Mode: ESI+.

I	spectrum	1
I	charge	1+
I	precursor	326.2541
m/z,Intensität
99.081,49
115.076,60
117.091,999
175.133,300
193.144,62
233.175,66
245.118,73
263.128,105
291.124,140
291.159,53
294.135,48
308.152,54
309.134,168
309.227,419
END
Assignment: Low-mass fragments fit 117.091 C6H13O2+, 115.076 C6H11O2+. Formula: undetermined. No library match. Retention time: 5.5 min.

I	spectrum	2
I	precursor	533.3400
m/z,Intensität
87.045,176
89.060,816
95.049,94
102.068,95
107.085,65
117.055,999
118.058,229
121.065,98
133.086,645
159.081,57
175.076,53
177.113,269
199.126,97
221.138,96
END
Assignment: Low-mass fragments fit 133.086 C6H13O3+, 121.065 C8H9O+, 117.055 C5H9O3+, 95.049 C6H7O+, 89.060 C4H9O2+, 87.045 C4H7O2+. Often a marker: 133.086 (polyethylene glycol unit), 89.060 (polyethylene glycol unit); isomers are possible. Formula: undetermined. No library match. Retention time: 5.6 min.

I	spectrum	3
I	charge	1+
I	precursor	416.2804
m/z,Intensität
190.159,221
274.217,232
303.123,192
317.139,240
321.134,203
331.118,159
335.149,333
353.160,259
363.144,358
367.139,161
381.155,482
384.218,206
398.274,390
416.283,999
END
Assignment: Formula: undetermined. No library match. Retention time: 5.4 min.

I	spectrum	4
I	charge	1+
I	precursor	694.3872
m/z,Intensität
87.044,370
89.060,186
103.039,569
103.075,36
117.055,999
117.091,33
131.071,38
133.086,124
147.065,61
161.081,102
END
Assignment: Low-mass fragments fit 161.081 C7H13O4+, 147.065 C6H11O4+, 133.086 C6H13O3+, 117.055 C5H9O3+, 103.039 C4H7O3+, 89.060 C4H9O2+, 87.044 C4H7O2+. Often a marker: 89.060 (polyethylene glycol unit); isomers are possible. Formula: undetermined. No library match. Retention time: 5.5 min.

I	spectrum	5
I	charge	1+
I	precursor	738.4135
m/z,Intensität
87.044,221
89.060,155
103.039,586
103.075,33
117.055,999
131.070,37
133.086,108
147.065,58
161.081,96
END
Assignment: Low-mass fragments fit 161.081 C7H13O4+, 133.086 C6H13O3+, 117.055 C5H9O3+, 103.039 C4H7O3+, 89.060 C4H9O2+, 87.044 C4H7O2+. Often a marker: 89.060 (polyethylene glycol unit); isomers are possible. Formula: undetermined. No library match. Retention time: 5.6 min.

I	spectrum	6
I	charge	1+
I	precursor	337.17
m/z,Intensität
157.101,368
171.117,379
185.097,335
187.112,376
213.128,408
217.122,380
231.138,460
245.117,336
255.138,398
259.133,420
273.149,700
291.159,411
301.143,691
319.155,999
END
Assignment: Likely calcium adduct ion: CaC14H32NO3Cl+. (p = 0.60). Retention time: 5.7 min.

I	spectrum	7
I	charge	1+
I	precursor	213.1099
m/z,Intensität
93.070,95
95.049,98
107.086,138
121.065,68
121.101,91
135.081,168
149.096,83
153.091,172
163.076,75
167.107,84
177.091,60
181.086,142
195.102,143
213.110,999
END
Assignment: Formula: undetermined. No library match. Retention time: 5.6 min.

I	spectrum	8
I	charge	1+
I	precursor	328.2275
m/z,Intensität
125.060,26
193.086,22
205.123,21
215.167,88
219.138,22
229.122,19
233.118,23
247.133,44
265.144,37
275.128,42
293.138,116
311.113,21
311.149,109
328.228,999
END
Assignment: Low-mass fragments fit 125.060 C7H9O2+. Formula: undetermined. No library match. Retention time: 5.7 min.

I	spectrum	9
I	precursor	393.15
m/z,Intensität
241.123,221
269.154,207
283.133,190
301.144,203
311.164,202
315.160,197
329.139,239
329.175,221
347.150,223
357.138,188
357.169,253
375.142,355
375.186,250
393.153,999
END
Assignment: Likely calcium adduct ion: CaC15H31NO6S+. (p = 0.73). Retention time: 5.7 min.

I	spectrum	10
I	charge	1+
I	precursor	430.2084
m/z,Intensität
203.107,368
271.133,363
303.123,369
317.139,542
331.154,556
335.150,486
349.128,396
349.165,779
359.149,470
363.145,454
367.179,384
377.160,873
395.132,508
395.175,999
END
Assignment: Formula: undetermined. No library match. Retention time: 5.7 min.

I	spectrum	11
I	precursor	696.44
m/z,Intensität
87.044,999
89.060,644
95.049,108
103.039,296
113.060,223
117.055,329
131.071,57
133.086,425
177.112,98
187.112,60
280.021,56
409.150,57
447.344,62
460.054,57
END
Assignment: Low-mass fragments fit 133.086 C6H13O3+, 131.071 C6H11O3+, 117.055 C5H9O3+, 113.060 C6H9O2+, 103.039 C4H7O3+, 95.049 C6H7O+, 89.060 C4H9O2+, 87.044 C4H7O2+. Often a marker: 133.086 (polyethylene glycol unit), 89.060 (polyethylene glycol unit); isomers are possible. Formula: undetermined. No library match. Retention time: 5.5 min.

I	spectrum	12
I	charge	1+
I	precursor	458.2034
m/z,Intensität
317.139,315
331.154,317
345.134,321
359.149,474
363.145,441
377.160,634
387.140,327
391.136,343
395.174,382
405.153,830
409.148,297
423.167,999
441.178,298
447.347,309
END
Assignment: Formula: undetermined. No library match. Retention time: 5.6 min.

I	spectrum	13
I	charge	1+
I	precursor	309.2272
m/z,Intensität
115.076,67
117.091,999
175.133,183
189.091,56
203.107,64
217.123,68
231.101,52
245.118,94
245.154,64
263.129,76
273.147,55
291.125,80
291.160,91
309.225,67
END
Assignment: Low-mass fragments fit 117.091 C6H13O2+. Formula: undetermined. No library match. Retention time: 5.5 min.

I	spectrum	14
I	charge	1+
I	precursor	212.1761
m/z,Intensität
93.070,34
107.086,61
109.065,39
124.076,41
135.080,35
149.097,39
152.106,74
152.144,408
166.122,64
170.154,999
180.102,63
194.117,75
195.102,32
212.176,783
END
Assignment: Low-mass fragments fit 170.154 C10H20NO+, 152.144 C10H18N+, 107.086 C8H11+. Formula: undetermined. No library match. Retention time: 5.5 min.

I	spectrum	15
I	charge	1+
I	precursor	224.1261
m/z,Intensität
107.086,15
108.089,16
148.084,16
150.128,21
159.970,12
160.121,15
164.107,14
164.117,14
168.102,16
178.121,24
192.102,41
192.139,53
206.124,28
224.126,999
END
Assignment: Low-mass fragments fit 168.102 C9H14NO2+. Formula: undetermined. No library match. Retention time: 5.6 min.

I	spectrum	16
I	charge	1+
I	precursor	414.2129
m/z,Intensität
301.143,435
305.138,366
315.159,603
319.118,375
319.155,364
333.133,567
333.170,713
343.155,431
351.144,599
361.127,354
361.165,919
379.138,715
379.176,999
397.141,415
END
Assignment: Formula: undetermined. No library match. Retention time: 5.7 min.

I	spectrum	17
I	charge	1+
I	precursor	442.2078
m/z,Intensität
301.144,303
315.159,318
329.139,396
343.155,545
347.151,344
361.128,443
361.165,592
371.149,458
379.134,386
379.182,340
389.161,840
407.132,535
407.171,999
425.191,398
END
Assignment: Formula: undetermined. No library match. Retention time: 5.4 min.

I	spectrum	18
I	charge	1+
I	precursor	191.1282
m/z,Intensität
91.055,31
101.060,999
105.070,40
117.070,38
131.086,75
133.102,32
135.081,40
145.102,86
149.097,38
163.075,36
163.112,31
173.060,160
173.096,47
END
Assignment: Low-mass fragments fit 101.060 C5H9O2+. Formula: undetermined. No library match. Retention time: 5.6 min.

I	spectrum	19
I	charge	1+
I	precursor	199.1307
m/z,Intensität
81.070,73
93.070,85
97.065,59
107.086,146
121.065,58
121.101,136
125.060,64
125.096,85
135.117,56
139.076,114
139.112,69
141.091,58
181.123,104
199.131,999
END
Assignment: Low-mass fragments fit 141.091 C8H13O2+, 125.096 C8H13O+, 125.060 C7H9O2+. Formula: undetermined. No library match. Retention time: 5.6 min.

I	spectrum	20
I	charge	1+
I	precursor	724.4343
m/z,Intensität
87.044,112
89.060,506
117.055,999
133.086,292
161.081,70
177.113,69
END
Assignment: Low-mass fragments fit 133.086 C6H13O3+, 117.055 C5H9O3+, 89.060 C4H9O2+, 87.044 C4H7O2+. Often a marker: 133.086 (polyethylene glycol unit), 89.060 (polyethylene glycol unit); isomers are possible. Formula: undetermined. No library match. Retention time: 5.5 min.

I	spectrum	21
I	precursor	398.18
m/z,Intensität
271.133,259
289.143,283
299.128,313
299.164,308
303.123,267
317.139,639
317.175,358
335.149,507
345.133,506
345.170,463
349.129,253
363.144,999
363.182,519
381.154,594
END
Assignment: Formula: undetermined. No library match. Retention time: 5.7 min.

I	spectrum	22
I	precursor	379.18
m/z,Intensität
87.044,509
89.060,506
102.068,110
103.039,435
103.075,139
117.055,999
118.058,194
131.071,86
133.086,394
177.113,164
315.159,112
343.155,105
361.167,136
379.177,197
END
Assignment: Low-mass fragments fit 133.086 C6H13O3+, 131.071 C6H11O3+, 117.055 C5H9O3+, 103.075 C5H11O2+, 103.039 C4H7O3+, 89.060 C4H9O2+, 87.044 C4H7O2+. Often a marker: 133.086 (polyethylene glycol unit), 89.060 (polyethylene glycol unit); isomers are possible. Formula: undetermined. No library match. Retention time: 5.6 min.

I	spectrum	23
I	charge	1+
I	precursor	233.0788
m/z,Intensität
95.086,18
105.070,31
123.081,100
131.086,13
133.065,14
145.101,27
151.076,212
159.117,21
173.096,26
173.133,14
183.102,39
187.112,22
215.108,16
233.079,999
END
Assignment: Low-mass fragments fit 131.086 C10H11+, 123.081 C8H11O+, 105.070 C8H9+, 95.086 C7H11+. Formula: undetermined. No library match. Retention time: 5.7 min.

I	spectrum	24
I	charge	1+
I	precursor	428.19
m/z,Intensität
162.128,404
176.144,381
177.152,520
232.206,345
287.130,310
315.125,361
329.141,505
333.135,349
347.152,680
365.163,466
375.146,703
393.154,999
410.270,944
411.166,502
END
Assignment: Low-mass fragments fit 162.128 C11H16N+. Formula: undetermined. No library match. Retention time: 5.5 min.

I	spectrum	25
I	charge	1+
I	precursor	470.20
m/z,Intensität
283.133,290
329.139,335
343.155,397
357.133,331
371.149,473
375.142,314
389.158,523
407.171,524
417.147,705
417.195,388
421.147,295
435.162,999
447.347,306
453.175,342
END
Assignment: Formula: undetermined. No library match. Retention time: 5.7 min.

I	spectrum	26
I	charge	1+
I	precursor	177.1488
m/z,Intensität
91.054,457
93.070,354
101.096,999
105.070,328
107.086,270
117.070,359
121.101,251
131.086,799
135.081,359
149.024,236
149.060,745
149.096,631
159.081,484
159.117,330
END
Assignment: Low-mass fragments fit 101.096 C6H13O+. Formula: undetermined. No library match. Retention time: 5.6 min.

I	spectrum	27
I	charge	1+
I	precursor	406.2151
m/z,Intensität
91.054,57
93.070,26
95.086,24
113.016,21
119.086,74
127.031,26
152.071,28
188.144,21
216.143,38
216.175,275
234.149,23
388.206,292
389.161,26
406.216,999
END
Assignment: Low-mass fragments fit 152.071 C8H10NO2+, 119.086 C9H11+, 95.086 C7H11+, 93.070 C7H9+, 91.054 C7H7+. Often a marker: 91.054 (benzyl or tropylium); isomers are possible. Formula: undetermined. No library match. Retention time: 5.5 min.

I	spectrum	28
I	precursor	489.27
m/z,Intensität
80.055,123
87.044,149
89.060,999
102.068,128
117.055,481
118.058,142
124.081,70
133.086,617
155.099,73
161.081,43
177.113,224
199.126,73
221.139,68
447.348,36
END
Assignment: Low-mass fragments fit 133.086 C6H13O3+, 117.055 C5H9O3+, 89.060 C4H9O2+, 87.044 C4H7O2+. Often a marker: 133.086 (polyethylene glycol unit), 89.060 (polyethylene glycol unit); isomers are possible. Formula: undetermined. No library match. Retention time: 5.5 min.

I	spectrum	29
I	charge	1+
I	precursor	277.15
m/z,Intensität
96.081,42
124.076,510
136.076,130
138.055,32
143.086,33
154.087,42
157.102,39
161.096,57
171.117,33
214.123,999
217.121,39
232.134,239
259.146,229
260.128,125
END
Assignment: Formula: undetermined. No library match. Retention time: 5.7 min.

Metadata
Source given for the study: environmental samples
Instrument: Q Exactive
Run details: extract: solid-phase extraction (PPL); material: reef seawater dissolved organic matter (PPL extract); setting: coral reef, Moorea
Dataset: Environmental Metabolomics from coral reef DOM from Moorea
